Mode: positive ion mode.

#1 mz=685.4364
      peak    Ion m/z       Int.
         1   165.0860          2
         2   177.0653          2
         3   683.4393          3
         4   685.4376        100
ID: Ion formula C42H63NaO4P+; adduct and structure open. Another ion of the same compound would help confirm this. Observed at 435 s.

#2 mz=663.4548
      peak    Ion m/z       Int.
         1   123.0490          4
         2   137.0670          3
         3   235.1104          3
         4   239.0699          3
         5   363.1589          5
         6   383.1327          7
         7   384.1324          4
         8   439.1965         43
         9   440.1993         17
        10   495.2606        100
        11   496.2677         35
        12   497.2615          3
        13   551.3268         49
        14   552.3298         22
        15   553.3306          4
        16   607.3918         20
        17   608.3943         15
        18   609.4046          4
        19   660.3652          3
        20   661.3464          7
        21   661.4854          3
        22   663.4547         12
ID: Ion formula C42H64O4P+; adduct and structure open. A better scan would help confirm this. Much of the strong signal is not assigned to this ion. Observed at 438 s.

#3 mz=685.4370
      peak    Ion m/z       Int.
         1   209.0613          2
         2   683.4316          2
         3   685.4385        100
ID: Ion formula C42H63NaO4P+; adduct and structure open. Another ion of the same compound would help confirm this. Observed at 405 s.

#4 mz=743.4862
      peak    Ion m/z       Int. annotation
         1   121.0723          4
         2   135.0846          4
         3   184.0509          8
         4   194.9809        100
         5   237.2055          4
         6   275.1806          5
         7   311.2402          4
         8   397.1808          4
         9   431.2166          6 C19H37NaO7P+
        10   441.2040          5
        11   442.4417          3
        12   547.4769          7
        13   548.4714          6
        14   549.4843         10 C33H66NaO4+
        15   550.4918         10
        16   551.3168          3
        17   569.4553          3
        18   571.4683          4
        19   741.4688          7
ID: Best ion formula, uncertain: C38H73NaO10P+. Observed at 377 s.

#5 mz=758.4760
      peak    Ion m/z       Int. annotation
         1   120.9349         18
         2   121.0720          2
         3   163.9818         42
         4   164.9873          2
         5   181.9980          5 C5H6NNaO3P+
         6   184.0486        100
         7   185.0525          7
         8   195.0783          2
         9   285.2281          3
        10   311.2440         12
        11   312.2496          2
        12   413.1937          4
        13   479.2220          4
        14   595.4709         20
        15   596.4711          7
        16   617.4520         41
        17   618.4551         22
        18   619.4666          5
        19   715.4355          9
        20   716.4397          4
        21   756.5848          9
        22   758.4779         16 C41H70NNaO8P+ precursor
ID: Tentatively the lipid PE 36:6 (C41H70NO8P, [M+Na]+). Another ion of the same compound would help confirm this. Confidence 0.64. Observed at 274 s.

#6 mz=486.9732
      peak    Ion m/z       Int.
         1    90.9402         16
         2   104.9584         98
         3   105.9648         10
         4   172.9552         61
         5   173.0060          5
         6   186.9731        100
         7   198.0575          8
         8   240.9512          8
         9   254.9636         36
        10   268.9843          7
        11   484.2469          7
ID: Reads as inorganic or metal-containing ion. Confidence 0.80. Observed at 532 s.

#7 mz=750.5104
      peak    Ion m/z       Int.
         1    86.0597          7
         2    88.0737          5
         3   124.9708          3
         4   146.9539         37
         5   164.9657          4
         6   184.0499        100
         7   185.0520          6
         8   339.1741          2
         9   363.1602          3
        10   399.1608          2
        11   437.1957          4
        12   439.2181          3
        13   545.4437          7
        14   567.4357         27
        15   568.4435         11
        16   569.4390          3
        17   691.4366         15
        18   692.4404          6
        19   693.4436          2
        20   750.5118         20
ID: Neutral losses: C3H9N to 691.4366. Low-mass fragments fit 86.0597 C4H8NO+. Observed at 352 s.

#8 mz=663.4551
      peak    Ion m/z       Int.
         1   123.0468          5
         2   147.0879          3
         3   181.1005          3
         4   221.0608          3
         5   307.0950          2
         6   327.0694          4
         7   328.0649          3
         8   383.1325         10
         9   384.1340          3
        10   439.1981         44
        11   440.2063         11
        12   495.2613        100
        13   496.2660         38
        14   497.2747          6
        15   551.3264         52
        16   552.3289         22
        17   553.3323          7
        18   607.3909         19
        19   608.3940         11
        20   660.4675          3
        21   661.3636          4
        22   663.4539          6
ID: Ion formula C42H64O4P+; adduct and structure open. A better scan would help confirm this. Observed at 470 s.

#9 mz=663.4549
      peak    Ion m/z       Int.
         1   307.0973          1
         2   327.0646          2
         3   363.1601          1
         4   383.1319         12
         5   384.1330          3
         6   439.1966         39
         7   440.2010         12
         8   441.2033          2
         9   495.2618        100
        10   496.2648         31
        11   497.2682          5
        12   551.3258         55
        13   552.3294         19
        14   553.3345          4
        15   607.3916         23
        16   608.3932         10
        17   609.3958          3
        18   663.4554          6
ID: Ion formula C42H64O4P+; adduct and structure open. A better scan would help confirm this. Observed at 399 s.

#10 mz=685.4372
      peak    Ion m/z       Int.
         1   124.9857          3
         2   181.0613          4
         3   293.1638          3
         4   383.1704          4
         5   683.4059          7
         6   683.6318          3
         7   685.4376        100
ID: Ion formula C42H63NaO4P+; adduct and structure open. Another ion of the same compound would help confirm this. Observed at 510 s.

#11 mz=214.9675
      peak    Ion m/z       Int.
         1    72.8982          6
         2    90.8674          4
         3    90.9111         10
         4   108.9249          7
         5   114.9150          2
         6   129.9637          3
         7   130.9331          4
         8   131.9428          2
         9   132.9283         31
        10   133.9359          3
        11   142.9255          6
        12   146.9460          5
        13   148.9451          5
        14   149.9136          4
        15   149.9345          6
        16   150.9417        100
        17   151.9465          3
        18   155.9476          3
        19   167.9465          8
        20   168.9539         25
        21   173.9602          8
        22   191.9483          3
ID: Reads as inorganic or metal-containing ion. Confidence 0.80. Observed at 578 s.

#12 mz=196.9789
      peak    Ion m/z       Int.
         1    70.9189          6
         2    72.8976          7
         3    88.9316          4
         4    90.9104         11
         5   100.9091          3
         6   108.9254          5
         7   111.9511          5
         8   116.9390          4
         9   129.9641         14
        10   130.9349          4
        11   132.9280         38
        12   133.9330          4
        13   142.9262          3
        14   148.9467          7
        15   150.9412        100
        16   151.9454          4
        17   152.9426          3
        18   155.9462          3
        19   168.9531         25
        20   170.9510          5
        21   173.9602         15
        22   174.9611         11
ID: Reads as inorganic or metal-containing ion. Confidence 0.80. Observed at 584 s.

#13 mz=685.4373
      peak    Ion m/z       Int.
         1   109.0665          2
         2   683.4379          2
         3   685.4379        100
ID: Ion formula C42H63NaO4P+; adduct and structure open. Another ion of the same compound would help confirm this. Observed at 403 s.

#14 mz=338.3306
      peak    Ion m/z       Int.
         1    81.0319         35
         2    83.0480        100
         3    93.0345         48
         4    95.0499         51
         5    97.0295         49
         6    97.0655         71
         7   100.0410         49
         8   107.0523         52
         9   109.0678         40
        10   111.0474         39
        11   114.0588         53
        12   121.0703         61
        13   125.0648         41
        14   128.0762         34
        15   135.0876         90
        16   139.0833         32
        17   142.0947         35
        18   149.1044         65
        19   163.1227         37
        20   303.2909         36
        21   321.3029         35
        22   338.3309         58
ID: Neutral losses: NH3 to 321.3029. Observed at 265 s.

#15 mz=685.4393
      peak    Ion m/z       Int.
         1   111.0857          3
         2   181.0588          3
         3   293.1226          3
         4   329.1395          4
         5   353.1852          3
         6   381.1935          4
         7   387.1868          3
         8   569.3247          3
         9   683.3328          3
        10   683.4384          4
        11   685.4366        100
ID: Best ion formula, uncertain: C42H63NaO4P+. Another ion of the same compound would help confirm this. Observed at 478 s.

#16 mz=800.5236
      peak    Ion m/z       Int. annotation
         1    86.0593         10  C4H8NO+
         2   135.0862          3
         3   146.9538         71
         4   164.9653          9
         5   184.0499         46
         6   185.0554          3
         7   311.2457          8
         8   312.2533          3
         9   439.2133          8
        10   487.2164          3
        11   498.2932          3
        12   595.4707         30
        13   596.4709         10
        14   597.4818          2
        15   617.4528        100
        16   618.4574         43
        17   619.4598         13
        18   741.4493         41
        19   742.4521         22 C41H68NaO8P+•
        20   743.4533          5
        21   798.5142          3
        22   800.5256         48 C44H76NNaO8P+ precursor
ID: Best ion formula, uncertain: C44H76NNaO8P+. Class: Glycerophospholipids. Confidence 0.71. Observed at 297 s.

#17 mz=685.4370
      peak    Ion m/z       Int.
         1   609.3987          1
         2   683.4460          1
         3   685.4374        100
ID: Best ion formula, uncertain: C42H63NaO4P+. Another ion of the same compound would help confirm this. Observed at 397 s.

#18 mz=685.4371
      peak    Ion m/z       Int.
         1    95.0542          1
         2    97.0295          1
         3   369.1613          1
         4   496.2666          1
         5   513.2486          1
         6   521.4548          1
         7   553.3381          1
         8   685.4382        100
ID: Best ion formula, uncertain: C42H63NaO4P+. Another ion of the same compound would help confirm this. Observed at 401 s.

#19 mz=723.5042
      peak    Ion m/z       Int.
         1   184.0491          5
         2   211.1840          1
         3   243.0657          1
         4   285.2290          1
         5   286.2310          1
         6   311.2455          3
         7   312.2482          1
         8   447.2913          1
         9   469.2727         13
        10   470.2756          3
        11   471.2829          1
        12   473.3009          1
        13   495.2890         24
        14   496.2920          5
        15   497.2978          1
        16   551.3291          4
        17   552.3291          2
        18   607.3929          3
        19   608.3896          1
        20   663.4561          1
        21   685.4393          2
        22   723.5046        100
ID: Best ion formula, uncertain: C39H72NaO10+. A better scan would help confirm this. Observed at 306 s.

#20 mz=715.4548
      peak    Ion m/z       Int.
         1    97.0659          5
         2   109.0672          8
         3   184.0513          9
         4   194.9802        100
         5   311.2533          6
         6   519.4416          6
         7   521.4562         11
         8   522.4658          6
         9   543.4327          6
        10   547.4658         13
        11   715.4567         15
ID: Best ion formula, uncertain: C36H69NaO10P+. Another ion of the same compound would help confirm this. Observed at 536 s.

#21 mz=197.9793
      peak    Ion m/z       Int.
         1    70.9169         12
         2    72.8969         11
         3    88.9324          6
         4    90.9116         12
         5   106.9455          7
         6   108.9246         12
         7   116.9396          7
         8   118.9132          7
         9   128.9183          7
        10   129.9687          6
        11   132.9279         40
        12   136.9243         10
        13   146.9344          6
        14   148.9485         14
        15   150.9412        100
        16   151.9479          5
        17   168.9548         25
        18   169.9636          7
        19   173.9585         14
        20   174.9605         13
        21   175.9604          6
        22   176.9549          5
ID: Reads as inorganic or metal-containing ion. Confidence 0.80. Observed at 596 s.

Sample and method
Species: Pseudo-nitzschia multistriata
Acquired on: impact HD
Material: cells (endometabolome)
Data set: Pseudo-nitzschia multistriata
Repository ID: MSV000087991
